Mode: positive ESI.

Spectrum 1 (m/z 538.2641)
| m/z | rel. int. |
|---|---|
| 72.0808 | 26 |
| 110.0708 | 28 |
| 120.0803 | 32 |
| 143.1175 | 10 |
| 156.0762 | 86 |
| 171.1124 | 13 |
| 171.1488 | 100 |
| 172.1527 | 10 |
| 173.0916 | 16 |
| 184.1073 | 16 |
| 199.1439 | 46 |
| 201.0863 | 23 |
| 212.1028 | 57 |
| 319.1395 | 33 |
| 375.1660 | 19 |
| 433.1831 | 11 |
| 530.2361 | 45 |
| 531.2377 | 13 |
By mass alone: 173.0916 C7H13N2O3+, 171.1488 C9H19N2O+, 171.1124 C8H15N2O2+, 156.0762 C6H10N3O2+, 143.1175 C7H15N2O+, 110.0708 C5H8N3+, 72.0808 C4H10N+. It comes off at 3.2 min.

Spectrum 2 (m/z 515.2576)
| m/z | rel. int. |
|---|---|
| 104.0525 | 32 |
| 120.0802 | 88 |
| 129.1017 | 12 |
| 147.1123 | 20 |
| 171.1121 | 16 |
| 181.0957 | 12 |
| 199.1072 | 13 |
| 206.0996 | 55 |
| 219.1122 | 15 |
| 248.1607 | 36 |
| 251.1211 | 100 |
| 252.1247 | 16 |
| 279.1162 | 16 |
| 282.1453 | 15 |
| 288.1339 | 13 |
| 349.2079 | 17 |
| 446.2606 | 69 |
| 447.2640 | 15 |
By mass alone: 171.1121 C8H15N2O2+, 147.1123 C6H15N2O2+. It comes off at 3.3 min.

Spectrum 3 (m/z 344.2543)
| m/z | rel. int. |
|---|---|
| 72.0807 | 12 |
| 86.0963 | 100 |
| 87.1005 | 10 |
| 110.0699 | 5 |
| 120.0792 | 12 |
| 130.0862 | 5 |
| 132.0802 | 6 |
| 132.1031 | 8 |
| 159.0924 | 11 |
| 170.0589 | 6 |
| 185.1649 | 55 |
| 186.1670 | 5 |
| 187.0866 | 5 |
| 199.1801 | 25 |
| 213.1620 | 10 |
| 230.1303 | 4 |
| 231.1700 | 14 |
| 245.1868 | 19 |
C17H34N3O4+; most likely C17H33N3O4 as [M+H]+. No structure assigned. This scan alone may not settle the call. Confidence 0.71. It comes off at 3.3 min.
Peak assignments: 72.0807: C4H10N+; 86.0963: C5H12N+; 110.0699: C5H8N3+; 130.0862: C6H12NO2+; 132.0802: C9H10N+; 170.0589: C11H8NO+; 185.1649: C10H21N2O+; 187.0866: C11H11N2O+; 199.1801: C11H23N2O+; 231.1700: C11H23N2O3+; 245.1868: C15H23N3+•
Possible structures for C17H33N3O4 [M+H]+ (probability): Leu-Val-Ile, CCC(C)C(NC(=O)C(NC(=O)C(N)CC(C)C)C(C)C)C(=O)O (0.10); Ile-Val-Leu, CCC(C)C(N)C(=O)NC(C(=O)NC(CC(C)C)C(=O)O)C(C)C (0.05); Ile-Ile-Val, CCC(C)C(N)C(=O)NC(C(=O)NC(C(=O)O)C(C)C)C(C)CC (0.04); CCCC(N)C(=O)NC(C(=O)NC(C(=O)O)C(C)CC)C(C)CC (in silico) (0.03); other (0.78)

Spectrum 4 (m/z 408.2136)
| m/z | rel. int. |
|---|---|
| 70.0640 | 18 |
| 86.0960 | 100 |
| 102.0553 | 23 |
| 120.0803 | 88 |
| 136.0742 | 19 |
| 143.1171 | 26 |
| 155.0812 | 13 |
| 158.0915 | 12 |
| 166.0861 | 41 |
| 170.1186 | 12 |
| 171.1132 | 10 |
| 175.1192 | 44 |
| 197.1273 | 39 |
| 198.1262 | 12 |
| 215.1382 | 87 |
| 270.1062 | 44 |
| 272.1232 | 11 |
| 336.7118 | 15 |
[M+H]+ of C20H29N3O6; a weak lead is Glu-Ile-Phe, CCC(C)C(NC(=O)C(N)CCC(=O)O)C(=O)NC(Cc1ccccc1)C(=O)O or something close to it. Class: Polypeptides. Confidence 0.51. It comes off at 3.3 min.
Peak assignments: 70.0640: C4H8N+; 86.0960: C5H12N+; 102.0553: C4H8NO2+; 136.0742: C8H10NO+; 143.1171: C7H15N2O+; 155.0812: C7H11N2O2+; 158.0915: C6H12N3O2+; 166.0861: C9H12NO2+; 197.1273: C10H17N2O2+; 198.1262: C14H16N+; 215.1382: C10H19N2O3+; 272.1232: C11H18N3O5+
Possible structures for C20H29N3O6 [M+H]+ (probability): Glu-Leu-Phe, CC(C)CC(NC(=O)C(N)CCC(=O)O)C(=O)NC(Cc1ccccc1)C(=O)O (0.24); Glu-Ile-Phe, CCC(C)C(NC(=O)C(N)CCC(=O)O)C(=O)NC(Cc1ccccc1)C(=O)O (0.16); CC(C)CC(NC(=O)C(N)C(C)C(=O)O)C(=O)NC(Cc1ccccc1)C(=O)O (in silico) (0.04); other (0.56)

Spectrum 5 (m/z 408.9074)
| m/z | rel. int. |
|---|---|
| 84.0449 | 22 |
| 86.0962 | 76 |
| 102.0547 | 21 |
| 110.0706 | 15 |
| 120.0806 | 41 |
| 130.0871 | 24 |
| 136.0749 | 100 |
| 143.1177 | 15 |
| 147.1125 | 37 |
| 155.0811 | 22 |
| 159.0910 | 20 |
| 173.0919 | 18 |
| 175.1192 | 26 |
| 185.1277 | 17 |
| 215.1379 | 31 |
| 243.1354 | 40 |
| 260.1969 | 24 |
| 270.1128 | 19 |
By mass alone: 173.0919 C7H13N2O3+, 159.0910 C10H11N2+, 155.0811 C7H11N2O2+, 147.1125 C6H15N2O2+, 143.1177 C7H15N2O+, 136.0749 C8H10NO+, 110.0706 C5H8N3+, 102.0547 C4H8NO2+, 86.0962 C5H12N+. It comes off at 3.3 min.

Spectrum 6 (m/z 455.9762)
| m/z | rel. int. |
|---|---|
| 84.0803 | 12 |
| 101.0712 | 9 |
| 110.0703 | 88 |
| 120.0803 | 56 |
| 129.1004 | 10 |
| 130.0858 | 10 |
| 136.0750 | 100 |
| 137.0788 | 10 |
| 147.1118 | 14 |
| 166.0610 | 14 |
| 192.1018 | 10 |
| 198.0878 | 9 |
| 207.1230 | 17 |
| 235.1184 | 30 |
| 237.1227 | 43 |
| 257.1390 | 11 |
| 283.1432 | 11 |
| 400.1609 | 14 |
By mass alone: 147.1118 C6H15N2O2+, 136.0750 C8H10NO+, 130.0858 C6H12NO2+, 110.0703 C5H8N3+, 84.0803 C5H10N+. It comes off at 3.4 min.

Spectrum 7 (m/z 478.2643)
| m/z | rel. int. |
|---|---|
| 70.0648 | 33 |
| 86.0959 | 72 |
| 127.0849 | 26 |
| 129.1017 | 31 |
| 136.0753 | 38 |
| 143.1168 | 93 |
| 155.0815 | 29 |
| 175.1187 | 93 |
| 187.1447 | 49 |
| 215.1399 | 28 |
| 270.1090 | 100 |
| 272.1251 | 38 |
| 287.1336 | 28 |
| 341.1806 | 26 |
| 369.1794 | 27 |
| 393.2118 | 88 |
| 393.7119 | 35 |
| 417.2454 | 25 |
C21H37N5NaO6+; most likely C21H37N5O6 as [M+Na]+. No structure assigned. Another ion of the same compound would help confirm this. Confidence 0.87. It comes off at 3.1 min.
Peak assignments: 70.0648: C4H8N+; 86.0959: C5H12N+; 136.0753: C8H10NO+; 143.1168: C7H15N2O+; 155.0815: C7H11N2O2+; 175.1187: C6H15N4O2+; 215.1399: C13H20NaO+; 270.1090: C14H17NNaO3+; 272.1251: C14H19NNaO3+; 287.1336: C11H19N4O5+; 341.1806: C15H25N4O5+; 393.2118: C19H29N4O5+ (C2H8NNaO lost); 417.2454: C20H34N4NaO4+ (CH3NO2 lost)

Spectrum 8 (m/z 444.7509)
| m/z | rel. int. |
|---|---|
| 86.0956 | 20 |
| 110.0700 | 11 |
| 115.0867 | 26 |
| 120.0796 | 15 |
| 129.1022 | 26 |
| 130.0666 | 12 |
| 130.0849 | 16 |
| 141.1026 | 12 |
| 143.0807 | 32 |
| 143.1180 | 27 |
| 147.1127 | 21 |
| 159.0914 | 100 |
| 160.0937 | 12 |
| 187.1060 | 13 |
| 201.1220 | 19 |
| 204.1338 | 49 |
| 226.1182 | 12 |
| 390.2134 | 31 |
By mass alone: 159.0914 C10H11N2+, 147.1127 C6H15N2O2+, 143.0807 C6H11N2O2+, 115.0867 C5H11N2O+, 86.0956 C5H12N+. It comes off at 3.2 min.

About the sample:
Organism: Mus musculus
MS platform: impact
Study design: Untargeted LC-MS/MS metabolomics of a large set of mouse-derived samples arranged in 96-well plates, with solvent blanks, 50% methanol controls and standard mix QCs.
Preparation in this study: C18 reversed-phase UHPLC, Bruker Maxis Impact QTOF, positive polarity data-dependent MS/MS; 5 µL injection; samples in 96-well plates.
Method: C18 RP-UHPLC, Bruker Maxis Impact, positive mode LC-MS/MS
